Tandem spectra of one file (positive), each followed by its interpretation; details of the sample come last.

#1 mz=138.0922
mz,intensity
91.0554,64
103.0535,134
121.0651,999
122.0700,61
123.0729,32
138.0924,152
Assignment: Composition C8H12NO+; not identified further. This scan alone may not settle the call. Estimated probability 0.98. RT = 0.6 min.
Peaks:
- 91.0554 C7H7+ loss of CH5NO
- 121.0651 C8H9O+ loss of NH3
- 138.0924 precursor

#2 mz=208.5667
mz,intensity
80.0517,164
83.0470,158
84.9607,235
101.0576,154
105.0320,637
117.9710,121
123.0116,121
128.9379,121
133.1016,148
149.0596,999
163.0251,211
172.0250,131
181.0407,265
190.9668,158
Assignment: No confident match or formula. RT = 1.0 min

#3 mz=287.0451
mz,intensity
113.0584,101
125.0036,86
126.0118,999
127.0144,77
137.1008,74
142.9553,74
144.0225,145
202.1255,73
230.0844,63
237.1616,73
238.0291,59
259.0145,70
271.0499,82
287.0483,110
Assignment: Formula candidates: C9H11N4O5S+ (50% of fragment height). RT = 1.0 min

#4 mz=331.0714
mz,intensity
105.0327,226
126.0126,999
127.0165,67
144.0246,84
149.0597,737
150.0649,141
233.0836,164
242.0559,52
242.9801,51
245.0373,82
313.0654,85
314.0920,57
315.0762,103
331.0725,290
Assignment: Tentative composition C11H15N4O6S+. Estimated probability 0.61. RT = 1.2 min.
Peaks:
- 105.0327 C5H3N3+•
- 126.0126 C4H4N3S+
- 149.0597 C9H9O2+ loss of C2H6N4O4S
- 331.0725 precursor
Structure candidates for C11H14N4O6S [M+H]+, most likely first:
- 0.13 CC(C)(ON=C(C(=O)NCC(=O)O)c1csc(N)n1)C(=O)O (in silico)
- 0.87 other

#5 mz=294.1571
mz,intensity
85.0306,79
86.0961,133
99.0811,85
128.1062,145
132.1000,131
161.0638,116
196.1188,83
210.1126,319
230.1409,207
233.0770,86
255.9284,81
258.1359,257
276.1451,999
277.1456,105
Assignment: Tentative composition C12H24NO7+. This scan alone may not settle the call. Estimated probability 0.89. RT = 1.3 min.
Peaks:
- 86.0961 C5H12N+
- 99.0811 C6H11O+ loss of C6H13NO6
- 196.1188 C7H18NO5+ loss of C5H6O2
- 210.1126 C11H16NO3+ loss of CH8O4
- 276.1451 C12H22NO6+ loss of H2O

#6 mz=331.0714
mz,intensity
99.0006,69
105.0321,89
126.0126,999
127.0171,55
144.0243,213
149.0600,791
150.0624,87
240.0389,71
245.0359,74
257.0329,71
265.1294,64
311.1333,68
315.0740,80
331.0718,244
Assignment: Tentative composition C11H15N4O6S+. Estimated probability 0.61. RT = 1.8 min.
Peaks:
- 99.0006 C3H3N2S+
- 126.0126 C4H4N3S+
- 149.0600 C9H9O2+ loss of C2H6N4O4S
- 331.0718 precursor
Structure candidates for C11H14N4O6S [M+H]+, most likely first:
- 0.13 CC(C)(ON=C(C(=O)NCC(=O)O)c1csc(N)n1)C(=O)O (in silico)
- 0.87 other

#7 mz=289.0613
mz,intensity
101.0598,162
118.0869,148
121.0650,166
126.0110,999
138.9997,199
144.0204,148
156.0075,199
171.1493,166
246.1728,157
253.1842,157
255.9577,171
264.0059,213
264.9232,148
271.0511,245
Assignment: Formula candidates: C9H13N4O5S+ (49% of fragment height). Precursor loses H2O to 271.0511. Small ions: 121.0650 C8H9O+, 118.0869 C5H12NO2+. RT = 1.8 min

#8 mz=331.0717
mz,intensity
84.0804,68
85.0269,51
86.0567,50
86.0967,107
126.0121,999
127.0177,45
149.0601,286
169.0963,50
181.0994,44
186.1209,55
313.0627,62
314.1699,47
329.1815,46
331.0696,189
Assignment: Tentative composition C11H15N4O6S+. Estimated probability 0.58. RT = 2.6 min.
Peaks:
- 84.0804 C5H10N+
- 86.0967 C5H12N+
- 126.0121 C4H4N3S+
- 149.0601 C9H9O2+ loss of C2H6N4O4S
- 331.0696 precursor
Structure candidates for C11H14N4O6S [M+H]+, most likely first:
- 0.05 CC(C)(ON=C(C(=O)O)c1csc(N)n1)C(=O)NCC(=O)O (in silico)
- 0.04 CC(C)(ON=C(C(=O)NCC(=O)O)c1csc(N)n1)C(=O)O (in silico)
- 0.04 CC(CO)(ON=C(C(=O)NCC=O)c1csc(N)n1)C(=O)O (in silico)
- 0.87 other

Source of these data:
Species: Homo sapiens
Acquired on: maXis
Preparation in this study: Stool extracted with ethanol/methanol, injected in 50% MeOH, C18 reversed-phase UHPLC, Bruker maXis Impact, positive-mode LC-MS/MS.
Extract: ethanol extraction
Recent antibiotic use: <1 week
Clinical group: rotavirus vaccine responder
Material: stool
Dataset: CMI - UVA Fecal Metabolomics 10.11.2018
